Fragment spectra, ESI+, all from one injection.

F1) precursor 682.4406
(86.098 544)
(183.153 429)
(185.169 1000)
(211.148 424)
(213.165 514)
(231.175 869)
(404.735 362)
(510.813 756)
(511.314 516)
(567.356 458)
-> Formula: undetermined. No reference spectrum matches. RT 4.8 min.

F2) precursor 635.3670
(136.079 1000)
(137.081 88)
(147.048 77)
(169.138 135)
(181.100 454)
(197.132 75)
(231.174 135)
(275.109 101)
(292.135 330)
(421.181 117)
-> Tentative composition C30H56N2O10P+. This ion alone may not settle the call. RT 4.9 min.

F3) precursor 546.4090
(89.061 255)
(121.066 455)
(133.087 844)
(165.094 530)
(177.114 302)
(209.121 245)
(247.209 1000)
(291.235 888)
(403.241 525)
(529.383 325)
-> Mass differences fit NH3 to 529.383. Fragments with one fitting formula: 133.087 C6H13O3+. Commonly read as 133.087 (polyethylene glycol unit), though other structures fit. Formula: undetermined. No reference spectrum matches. RT 7.6 min.

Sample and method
Source given for the study: food metagenome
Mass spectrometer: maXis
Material: food and beverage
Method: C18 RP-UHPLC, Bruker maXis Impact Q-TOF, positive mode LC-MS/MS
Extract: ethanol
Title: Global Foodomics dataset 3500
Repository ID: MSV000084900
